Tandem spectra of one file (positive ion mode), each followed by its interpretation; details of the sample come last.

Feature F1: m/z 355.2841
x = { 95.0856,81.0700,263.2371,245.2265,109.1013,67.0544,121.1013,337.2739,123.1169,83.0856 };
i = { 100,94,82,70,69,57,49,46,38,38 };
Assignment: Ion C21H39O4+, likely [M+H]+ of C21H38O4; structure open. Retention 373 s.
Annotated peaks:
- 67.0544 = C5H7+
- 81.0700 = C6H9+
- 83.0856 = C6H11+
- 95.0856 = C7H11+
- 109.1013 = C8H13+
- 121.1013 = C9H13+
- 123.1169 = C9H15+
- 245.2265 = C18H29+ (loss of C3H10O4)
- 263.2371 = C18H31O+ (loss of C3H8O3)
- 337.2739 = C21H37O3+ (loss of H2O)

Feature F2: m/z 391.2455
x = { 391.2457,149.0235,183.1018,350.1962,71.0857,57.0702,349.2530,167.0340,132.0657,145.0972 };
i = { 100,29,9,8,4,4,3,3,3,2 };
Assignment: Best ion formula, uncertain: C21H36NaO5+. Retention 374 s.
Annotated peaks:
- 57.0702 = C4H9+
- 71.0857 = C5H11+
- 149.0235 = C8H5O3+
- 167.0340 = C8H7O4+
- 183.1018 = C10H15O3+
- 391.2457 = precursor

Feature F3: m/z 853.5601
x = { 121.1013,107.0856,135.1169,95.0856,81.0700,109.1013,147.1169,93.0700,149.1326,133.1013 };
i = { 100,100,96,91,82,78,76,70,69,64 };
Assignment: Best ion formula, uncertain: C54H77O8+. This ion alone may not settle the call. Retention 375 s.
Annotated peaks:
- 81.0700 = C6H9+
- 93.0700 = C7H9+
- 95.0856 = C7H11+
- 107.0856 = C8H11+
- 109.1013 = C8H13+
- 121.1013 = C9H13+
- 133.1013 = C10H13+
- 135.1169 = C10H15+
- 147.1169 = C11H15+
- 149.1326 = C11H17+

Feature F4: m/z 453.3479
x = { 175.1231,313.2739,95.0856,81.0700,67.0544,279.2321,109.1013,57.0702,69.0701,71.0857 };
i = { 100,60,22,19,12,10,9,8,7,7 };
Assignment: Best ion formula, uncertain: C29H45N2O2+. Retention 375 s.
Annotated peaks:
- 57.0702 = C4H9+
- 67.0544 = C5H7+
- 69.0701 = C5H9+
- 71.0857 = C5H11+
- 81.0700 = C6H9+
- 95.0856 = C7H11+
- 109.1013 = C8H13+
- 175.1231 = C11H15N2+
- 279.2321 = C18H31O2+ (loss of C11H14N2)

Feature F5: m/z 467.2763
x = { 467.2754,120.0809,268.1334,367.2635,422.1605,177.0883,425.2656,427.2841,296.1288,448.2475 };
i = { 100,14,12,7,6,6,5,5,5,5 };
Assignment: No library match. No formula scored well. Mass differences fit C2H2O to 425.2656. By mass alone: 120.0809 C8H10N+. Often a marker: 120.0809 (phenylalanine immonium); isomers are possible. Retention 376 s.

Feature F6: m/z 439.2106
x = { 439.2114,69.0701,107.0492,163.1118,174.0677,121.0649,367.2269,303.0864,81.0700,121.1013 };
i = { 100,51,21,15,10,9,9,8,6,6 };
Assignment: Ion C26H31O6+, likely [M+H]+ of C26H30O6; structure open. Retention 376 s.
Annotated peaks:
- 69.0701 = C5H9+
- 81.0700 = C6H9+
- 107.0492 = C7H7O+
- 121.0649 = C8H9O+
- 121.1013 = C9H13+
- 163.1118 = C11H15O+
- 174.0677 = C11H10O2+•
- 303.0864 = C16H15O6+ (loss of C10H16)
- 367.2269 = C24H31O3+ (loss of C2O3)
- 439.2114 = precursor
Chance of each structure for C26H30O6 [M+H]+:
- CCC(C)C=CC=CC=CC(=O)C=C(O)C1=C2CC3=C(COC(C)C3)C(=O)C2(C)OC1=O (in silico), p=0.10
- none of these, p=0.90

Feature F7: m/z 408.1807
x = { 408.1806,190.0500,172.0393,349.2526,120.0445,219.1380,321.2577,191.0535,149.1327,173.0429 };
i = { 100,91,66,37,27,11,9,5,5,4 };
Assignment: Best ion formula, uncertain: C24H26NO5+. Retention 376 s.
Annotated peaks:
- 120.0445 = C7H6NO+
- 149.1327 = C11H17+
- 172.0393 = C10H6NO2+
- 190.0500 = C10H8NO3+
- 219.1380 = C14H19O2+ (loss of C10H7NO3)
- 408.1806 = precursor

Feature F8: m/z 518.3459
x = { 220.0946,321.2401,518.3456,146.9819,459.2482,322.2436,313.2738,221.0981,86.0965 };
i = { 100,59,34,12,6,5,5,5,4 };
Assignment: Best ion formula, uncertain: C28H49NNaO6+. Retention 378 s.
Annotated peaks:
- 86.0965 = C5H12N+
- 220.0946 = C10H15NNaO3+
- 313.2738 = C19H37O3+
- 321.2401 = C18H34NaO3+ (loss of C10H15NO3)
- 518.3456 = precursor

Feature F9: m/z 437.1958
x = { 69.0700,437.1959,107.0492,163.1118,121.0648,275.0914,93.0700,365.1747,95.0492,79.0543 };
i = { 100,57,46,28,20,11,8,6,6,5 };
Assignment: Best ion formula, uncertain: C26H29O6+. Retention 378 s.
Annotated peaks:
- 69.0700 = C5H9+
- 79.0543 = C6H7+
- 93.0700 = C7H9+
- 95.0492 = C6H7O+
- 107.0492 = C7H7O+
- 121.0648 = C8H9O+
- 163.1118 = C11H15O+
- 275.0914 = C15H15O5+ (loss of C11H14O)
- 365.1747 = C23H25O4+ (loss of C3H4O2)
- 437.1959 = precursor

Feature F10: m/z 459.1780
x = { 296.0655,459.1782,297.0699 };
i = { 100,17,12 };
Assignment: Ion C26H28NaO6+, likely [M+Na]+ of C26H28O6; structure open. Retention 378 s.
Annotated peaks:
- 296.0655 = C15H13NaO5+•
- 459.1782 = precursor

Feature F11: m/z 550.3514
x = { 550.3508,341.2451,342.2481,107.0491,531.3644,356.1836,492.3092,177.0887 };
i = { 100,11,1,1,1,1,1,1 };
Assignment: Ion C32H49NNaO5+, likely [M+Na]+ of C32H49NO5; structure open. This ion alone may not settle the call. Retention 379 s.
Annotated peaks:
- 107.0491 = C7H7O+
- 177.0887 = C9H14NaO2+
- 341.2451 = C21H34NaO2+
- 356.1836 = C19H27NNaO4+ (loss of C13H22O)
- 492.3092 = C29H43NNaO4+ (loss of C3H6O)
- 550.3508 = precursor

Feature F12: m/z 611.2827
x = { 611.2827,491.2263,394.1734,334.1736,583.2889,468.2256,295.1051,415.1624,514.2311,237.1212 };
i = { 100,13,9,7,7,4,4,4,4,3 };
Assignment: Best ion formula, uncertain: C33H40N4NaO6+. Retention 380 s.
Annotated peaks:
- 237.1212 = C10H18N2NaO3+
- 295.1051 = C15H16N2NaO3+
- 334.1736 = C15H25N3NaO4+
- 394.1734 = C20H25N3NaO4+
- 468.2256 = C27H31N3NaO3+ (loss of C6H9NO3)
- 491.2263 = C25H32N4NaO5+ (loss of C8H8O)
- 514.2311 = C28H33N3NaO5+ (loss of C5H7NO)
- 583.2889 = C32H40N4NaO5+ (loss of CO)
- 611.2827 = precursor
Chance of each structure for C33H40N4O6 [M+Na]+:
- CC(C)C1NC(=O)C2CCCN2C(=O)C(Cc2ccccc2)NC(=O)C(Cc2ccccc2)OC(=O)C2CCCN2C1=O (in silico), p=0.13
- none of these, p=0.87

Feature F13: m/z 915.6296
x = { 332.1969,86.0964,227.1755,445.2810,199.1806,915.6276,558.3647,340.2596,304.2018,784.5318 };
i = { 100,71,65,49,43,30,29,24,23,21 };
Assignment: Ion C48H83N8O9+, likely [M+H]+ of C48H82N8O9; structure open. Retention 382 s.
Annotated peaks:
- 86.0964 = C5H12N+
- 199.1806 = C11H23N2O+
- 227.1755 = C12H23N2O2+
- 304.2018 = C17H26N3O2+
- 332.1969 = C18H26N3O3+
- 340.2596 = C18H34N3O3+
- 784.5318 = C42H70N7O7+ (loss of C6H13NO2)
- 915.6276 = precursor

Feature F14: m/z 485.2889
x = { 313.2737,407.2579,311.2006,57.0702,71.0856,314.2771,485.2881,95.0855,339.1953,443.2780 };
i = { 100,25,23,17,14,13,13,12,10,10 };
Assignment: A weak lead: LPG 16:0, C22H45O9P, [M+H]+. Retention 383 s.
Annotated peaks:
- 57.0702 = C4H9+
- 71.0856 = C5H11+
- 95.0855 = C7H11+
- 313.2737 = C19H37O3+ (loss of C3H9O6P)
- 443.2780 = C20H44O8P+ (loss of C2H2O)
- 485.2881 = precursor

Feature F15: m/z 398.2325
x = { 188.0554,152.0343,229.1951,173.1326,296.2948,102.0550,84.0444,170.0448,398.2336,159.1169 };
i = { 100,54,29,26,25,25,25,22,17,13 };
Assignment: Ion C24H32NO4+, likely [M+H]+ of C24H31NO4; structure open. Class: Pyrrolines. Retention 385 s.
Annotated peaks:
- 84.0444 = C4H6NO+
- 102.0550 = C4H8NO2+
- 152.0343 = C7H6NO3+
- 159.1169 = C12H15+
- 170.0448 = C7H8NO4+
- 173.1326 = C13H17+
- 229.1951 = C17H25+ (loss of C7H7NO4)
- 398.2336 = precursor
Chance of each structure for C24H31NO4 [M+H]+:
- Altercrasin E, CC=CC1C=C2C=CC3CC(C)CCC3C2(C)C(=O)C12C(=O)NC(C(C)O)C2=O, p=0.15
- CC=CC=CC1C=CC2CC(C)C=CC2C1(C)C(O)=C1C(=O)NC(C(C)O)C1=O (in silico), p=0.10
- none of these, p=0.75

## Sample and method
MS platform: Q Exactive
Preparation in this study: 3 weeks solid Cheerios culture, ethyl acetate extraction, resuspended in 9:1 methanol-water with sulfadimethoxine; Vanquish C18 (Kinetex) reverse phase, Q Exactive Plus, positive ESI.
Run type: pooled QC
Method: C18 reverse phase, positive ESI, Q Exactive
Title: Chemical and Genetic Fungal Diversity
